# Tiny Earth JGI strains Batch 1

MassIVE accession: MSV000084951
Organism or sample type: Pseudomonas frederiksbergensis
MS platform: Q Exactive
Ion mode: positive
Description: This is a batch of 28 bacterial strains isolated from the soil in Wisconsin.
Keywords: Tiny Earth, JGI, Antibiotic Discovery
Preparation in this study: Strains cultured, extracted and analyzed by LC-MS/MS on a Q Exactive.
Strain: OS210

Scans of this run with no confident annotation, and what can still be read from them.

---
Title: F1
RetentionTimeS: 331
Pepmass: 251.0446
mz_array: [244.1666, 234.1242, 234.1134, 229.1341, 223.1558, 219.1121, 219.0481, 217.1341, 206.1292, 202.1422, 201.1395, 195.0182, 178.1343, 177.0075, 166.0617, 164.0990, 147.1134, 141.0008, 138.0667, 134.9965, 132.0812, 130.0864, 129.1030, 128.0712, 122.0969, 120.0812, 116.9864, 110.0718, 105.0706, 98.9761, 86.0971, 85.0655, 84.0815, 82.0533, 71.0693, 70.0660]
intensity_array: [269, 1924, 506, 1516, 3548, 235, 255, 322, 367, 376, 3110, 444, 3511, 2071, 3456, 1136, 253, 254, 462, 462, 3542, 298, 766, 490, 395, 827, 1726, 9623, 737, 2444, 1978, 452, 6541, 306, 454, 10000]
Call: Low-mass fragments fit 110.0718 C5H8N3+, 86.0971 C5H12N+, 84.0815 C5H10N+. Often a marker: 110.0718 (histidine immonium), 86.0971 (leucine or isoleucine immonium), 84.0815 (lysine or pipecolate immonium); isomers are possible. No formula scored well. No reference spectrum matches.

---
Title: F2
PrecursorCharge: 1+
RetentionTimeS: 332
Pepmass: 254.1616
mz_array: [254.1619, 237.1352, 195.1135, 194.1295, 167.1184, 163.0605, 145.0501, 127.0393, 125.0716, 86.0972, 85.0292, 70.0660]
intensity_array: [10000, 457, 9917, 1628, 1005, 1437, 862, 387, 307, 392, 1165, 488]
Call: [M+H]+ of C11H19N5O2; probably Verpacamide A, NC(N)=NCCCC1NC(=O)C2CCCN2C1=O or a near isomer. Confidence 0.73.
Peak assignments: 254.1619: C11H20N5O2+ (precursor) | 237.1352: C11H17N4O2+ (NH3 lost) | 195.1135: C10H15N2O2+ (CH5N3 lost) | 194.1295: C10H16N3O+ (CH4N2O lost) | 167.1184: C9H15N2O+ (C2H5N3O lost) | 85.0292: C4H5O2+ | 70.0660: C4H8N+
Possible structures for C11H19N5O2 [M+H]+ (probability): 73% Verpacamide A, NC(N)=NCCCC1NC(=O)C2CCCN2C1=O | 27% not listed

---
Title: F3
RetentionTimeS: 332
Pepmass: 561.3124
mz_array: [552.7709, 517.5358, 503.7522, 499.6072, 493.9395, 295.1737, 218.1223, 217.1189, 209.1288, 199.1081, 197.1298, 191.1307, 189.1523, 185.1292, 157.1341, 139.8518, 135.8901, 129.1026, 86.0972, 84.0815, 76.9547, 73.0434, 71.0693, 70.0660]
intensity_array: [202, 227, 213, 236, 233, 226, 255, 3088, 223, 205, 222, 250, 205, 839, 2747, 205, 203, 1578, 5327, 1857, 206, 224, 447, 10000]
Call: Low-mass fragments fit 157.1341 C8H17N2O+, 129.1026 C6H13N2O+, 86.0972 C5H12N+, 84.0815 C5H10N+. Often a marker: 86.0972 (leucine or isoleucine immonium), 84.0815 (lysine or pipecolate immonium); isomers are possible. No formula scored well. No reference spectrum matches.

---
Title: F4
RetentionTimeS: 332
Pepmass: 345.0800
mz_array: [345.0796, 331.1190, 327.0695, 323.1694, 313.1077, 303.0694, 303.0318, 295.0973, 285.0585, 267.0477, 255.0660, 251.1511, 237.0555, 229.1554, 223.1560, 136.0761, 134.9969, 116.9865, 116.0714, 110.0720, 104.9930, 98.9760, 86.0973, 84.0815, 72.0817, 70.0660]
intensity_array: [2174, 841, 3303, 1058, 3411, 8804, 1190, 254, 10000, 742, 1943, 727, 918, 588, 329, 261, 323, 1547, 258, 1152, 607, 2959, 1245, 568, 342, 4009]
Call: Precursor loses H2O to 327.0695, C2H2O to 303.0694, C2H4O2 to 285.0585. Low-mass fragments fit 110.0720 C5H8N3+, 84.0815 C5H10N+. No formula scored well. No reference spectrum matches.

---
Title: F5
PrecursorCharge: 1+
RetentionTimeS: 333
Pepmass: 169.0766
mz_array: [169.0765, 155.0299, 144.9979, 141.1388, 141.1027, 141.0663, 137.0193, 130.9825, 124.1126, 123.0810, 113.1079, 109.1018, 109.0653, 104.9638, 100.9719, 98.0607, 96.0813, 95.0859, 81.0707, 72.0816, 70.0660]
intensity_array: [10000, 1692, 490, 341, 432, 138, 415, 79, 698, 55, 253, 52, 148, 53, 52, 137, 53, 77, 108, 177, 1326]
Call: Best ion formula, uncertain: C11H9N2+. This spectrum alone may not be enough to confirm it.

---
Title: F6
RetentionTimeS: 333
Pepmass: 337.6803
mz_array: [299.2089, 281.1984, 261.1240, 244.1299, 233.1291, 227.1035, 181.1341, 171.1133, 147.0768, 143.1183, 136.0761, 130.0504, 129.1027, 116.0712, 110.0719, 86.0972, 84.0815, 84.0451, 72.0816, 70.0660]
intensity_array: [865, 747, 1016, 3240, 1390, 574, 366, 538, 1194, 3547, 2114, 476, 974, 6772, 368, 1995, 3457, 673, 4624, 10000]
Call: Low-mass fragments fit 136.0761 C8H10NO+, 129.1027 C6H13N2O+, 116.0712 C5H10NO2+, 86.0972 C5H12N+, 84.0815 C5H10N+, 84.0451 C4H6NO+. Often a marker: 136.0761 (tyrosine immonium), 86.0972 (leucine or isoleucine immonium), 84.0815 (lysine or pipecolate immonium); isomers are possible. No formula scored well. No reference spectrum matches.

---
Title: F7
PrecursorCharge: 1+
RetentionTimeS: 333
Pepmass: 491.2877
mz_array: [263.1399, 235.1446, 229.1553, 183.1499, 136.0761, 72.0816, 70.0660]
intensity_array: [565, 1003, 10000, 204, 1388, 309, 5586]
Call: Best ion formula, uncertain: C25H39N4O6+. Confidence 0.89.
Peak assignments: 263.1399: C14H19N2O3+ | 235.1446: C13H19N2O2+ | 229.1553: C11H21N2O3+ | 136.0761: C8H10NO+ | 70.0660: C4H8N+

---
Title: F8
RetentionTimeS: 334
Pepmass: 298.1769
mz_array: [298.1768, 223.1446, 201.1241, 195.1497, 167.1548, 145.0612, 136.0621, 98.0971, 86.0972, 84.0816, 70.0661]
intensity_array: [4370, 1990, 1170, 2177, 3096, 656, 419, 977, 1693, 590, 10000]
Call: Ion C14H24N3O4+, likely [M+H]+ of C14H23N3O4; structure open. Confidence 0.76.
Peak assignments: 298.1768: C14H24N3O4+ (precursor) | 223.1446: C12H19N2O2+ (C2H5NO2 lost) | 201.1241: C9H17N2O3+ (C5H7NO lost) | 195.1497: C11H19N2O+ | 167.1548: C10H19N2+ | 145.0612: C5H9N2O3+ | 98.0971: C6H12N+ | 86.0972: C5H12N+ | 84.0816: C5H10N+ | 70.0661: C4H8N+

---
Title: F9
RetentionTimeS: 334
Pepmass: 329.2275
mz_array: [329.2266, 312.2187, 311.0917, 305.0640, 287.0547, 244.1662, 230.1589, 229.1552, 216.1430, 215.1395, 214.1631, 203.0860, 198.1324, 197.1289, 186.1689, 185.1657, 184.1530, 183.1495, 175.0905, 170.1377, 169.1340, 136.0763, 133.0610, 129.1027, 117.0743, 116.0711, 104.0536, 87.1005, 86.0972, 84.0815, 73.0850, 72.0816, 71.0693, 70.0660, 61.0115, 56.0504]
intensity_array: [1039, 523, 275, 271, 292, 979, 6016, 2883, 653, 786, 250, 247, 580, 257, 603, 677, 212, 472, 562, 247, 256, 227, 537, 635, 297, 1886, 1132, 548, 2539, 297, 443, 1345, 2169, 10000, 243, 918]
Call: Best ion formula, uncertain: C16H30N3O4+. What was isolated is the M+1 isotope of that ion. Confidence 0.55.

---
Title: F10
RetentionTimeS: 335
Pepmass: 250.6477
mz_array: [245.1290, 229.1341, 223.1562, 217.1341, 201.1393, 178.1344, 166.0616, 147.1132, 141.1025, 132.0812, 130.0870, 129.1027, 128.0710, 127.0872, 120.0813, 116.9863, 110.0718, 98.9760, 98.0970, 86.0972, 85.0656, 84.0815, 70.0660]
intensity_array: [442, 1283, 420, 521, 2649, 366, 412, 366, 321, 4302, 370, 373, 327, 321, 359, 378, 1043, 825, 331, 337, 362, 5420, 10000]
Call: No formula scored well. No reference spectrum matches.

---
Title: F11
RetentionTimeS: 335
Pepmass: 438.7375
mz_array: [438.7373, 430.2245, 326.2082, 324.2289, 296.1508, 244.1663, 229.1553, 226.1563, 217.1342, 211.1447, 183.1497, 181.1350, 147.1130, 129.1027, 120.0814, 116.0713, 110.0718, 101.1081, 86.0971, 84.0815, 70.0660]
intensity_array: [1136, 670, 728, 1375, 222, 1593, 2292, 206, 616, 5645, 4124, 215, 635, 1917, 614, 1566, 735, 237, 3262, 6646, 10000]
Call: Low-mass fragments fit 147.1130 C6H15N2O2+, 129.1027 C6H13N2O+, 120.0814 C8H10N+, 116.0713 C5H10NO2+, 110.0718 C5H8N3+, 86.0971 C5H12N+, 84.0815 C5H10N+. Often a marker: 86.0971 (leucine or isoleucine immonium), 84.0815 (lysine or pipecolate immonium); isomers are possible. No formula scored well. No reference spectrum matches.

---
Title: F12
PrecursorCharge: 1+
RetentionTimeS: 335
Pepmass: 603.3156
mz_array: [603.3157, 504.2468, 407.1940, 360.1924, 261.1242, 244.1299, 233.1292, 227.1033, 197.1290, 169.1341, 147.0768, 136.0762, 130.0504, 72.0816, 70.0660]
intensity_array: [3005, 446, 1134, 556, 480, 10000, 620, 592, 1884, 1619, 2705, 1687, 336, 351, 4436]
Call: [M+H]+ of C29H42N6O8; a weak lead is CC(C)C(N)C(=O)N1CCCC1C(=O)NC(Cc1ccc(O)cc1)C(=O)N1CCCC1C(=O)NC(CCC(N)=O)C(=O)O or something close to it. Confidence 0.55.
Peak assignments: 603.3157: C29H43N6O8+ (precursor) | 504.2468: C24H34N5O7+ (C5H9NO lost) | 407.1940: C19H27N4O6+ | 360.1924: C19H26N3O4+ | 261.1242: C14H17N2O3+ | 244.1299: C10H18N3O4+ | 233.1292: C13H17N2O2+ | 227.1033: C10H15N2O4+ | 197.1290: C10H17N2O2+ | 169.1341: C9H17N2O+ | 147.0768: C5H11N2O3+ | 136.0762: C8H10NO+ | 70.0660: C4H8N+
Possible structures for C29H42N6O8 [M+H]+ (probability): 55% CC(C)C(N)C(=O)N1CCCC1C(=O)NC(Cc1ccc(O)cc1)C(=O)N1CCCC1C(=O)NC(CCC(N)=O)C(=O)O | 45% not listed

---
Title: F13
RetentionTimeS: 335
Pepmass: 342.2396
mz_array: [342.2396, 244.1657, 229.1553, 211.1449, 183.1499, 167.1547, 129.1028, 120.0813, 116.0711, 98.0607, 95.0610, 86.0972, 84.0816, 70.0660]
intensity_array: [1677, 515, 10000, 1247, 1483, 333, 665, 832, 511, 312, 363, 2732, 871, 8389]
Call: Ion C17H32N3O4+, likely [M+H]+ of C17H31N3O4; structure open. Likely class: Carboxylic acids and derivatives. Confidence 0.97.
Peak assignments: 342.2396: C17H32N3O4+ (precursor) | 244.1657: C11H22N3O3+ (C6H10O lost) | 229.1553: C11H21N2O3+ | 211.1449: C11H19N2O2+ | 183.1499: C10H19N2O+ | 129.1028: C6H13N2O+ | 120.0813: C8H10N+ | 116.0711: C5H10NO2+ | 86.0972: C5H12N+ | 84.0816: C5H10N+ | 70.0660: C4H8N+
Possible structures for C17H31N3O4 [M+H]+ (probability): 13% diprotin A, CCC(C)C(N)C(=O)N1CCCC1C(=O)NC(C(=O)O)C(C)CC | 5% Ile-Leu-Pro, CCC(C)C(N)C(=O)NC(CC(C)C)C(=O)N1CCCC1C(=O)O | 4% Ile-Ile-Pro, CCC(C)C(N)C(=O)NC(C(=O)N1CCCC1C(=O)O)C(C)CC | 78% not listed

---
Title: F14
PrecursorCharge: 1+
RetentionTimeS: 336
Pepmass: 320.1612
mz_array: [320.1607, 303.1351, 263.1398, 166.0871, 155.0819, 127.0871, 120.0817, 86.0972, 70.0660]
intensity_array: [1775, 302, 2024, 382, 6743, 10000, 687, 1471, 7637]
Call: [M+H]+ of C16H21N3O4; a weak lead is Gly-Phe-Pro, NCC(=O)NC(Cc1ccccc1)C(=O)N1CCCC1C(=O)O or something close to it. Confidence 0.51.
Peak assignments: 320.1607: C16H22N3O4+ (precursor) | 263.1398: C14H19N2O3+ (C2H3NO lost) | 155.0819: C7H11N2O2+ | 127.0871: C6H11N2O+ | 120.0817: C8H10N+ | 86.0972: C5H12N+ | 70.0660: C4H8N+
Possible structures for C16H21N3O4 [M+H]+ (probability): 34% Gly-Phe-Pro, NCC(=O)NC(Cc1ccccc1)C(=O)N1CCCC1C(=O)O | 15% Gly-Pro-Phe, NCC(=O)N1CCCC1C(=O)NC(Cc1ccccc1)C(=O)O | 51% not listed

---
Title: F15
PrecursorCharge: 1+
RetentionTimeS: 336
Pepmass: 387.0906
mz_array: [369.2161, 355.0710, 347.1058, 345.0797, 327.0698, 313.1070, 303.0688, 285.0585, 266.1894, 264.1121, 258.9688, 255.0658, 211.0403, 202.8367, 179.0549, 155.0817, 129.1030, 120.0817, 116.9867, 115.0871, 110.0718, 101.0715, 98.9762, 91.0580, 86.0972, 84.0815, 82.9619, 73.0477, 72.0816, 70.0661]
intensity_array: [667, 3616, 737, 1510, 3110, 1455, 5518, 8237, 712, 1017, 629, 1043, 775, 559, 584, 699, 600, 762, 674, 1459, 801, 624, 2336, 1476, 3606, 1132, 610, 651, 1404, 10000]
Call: Precursor loses C2H2O to 345.0797, C2H4O2 to 327.0698. Low-mass fragments fit 155.0817 C7H11N2O2+, 129.1030 C6H13N2O+, 115.0871 C5H11N2O+, 110.0718 C5H8N3+, 101.0715 C4H9N2O+, 86.0972 C5H12N+, 84.0815 C5H10N+. Often a marker: 86.0972 (leucine or isoleucine immonium); isomers are possible. No formula scored well. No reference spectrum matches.

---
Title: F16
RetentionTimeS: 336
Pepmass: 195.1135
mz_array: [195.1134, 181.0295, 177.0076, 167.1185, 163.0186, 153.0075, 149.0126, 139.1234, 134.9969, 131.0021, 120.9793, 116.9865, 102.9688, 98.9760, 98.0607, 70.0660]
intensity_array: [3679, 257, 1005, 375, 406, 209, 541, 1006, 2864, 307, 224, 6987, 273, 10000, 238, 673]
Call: Best ion formula, uncertain: C10H15N2O2+. Much of the strong signal is not assigned to this ion.
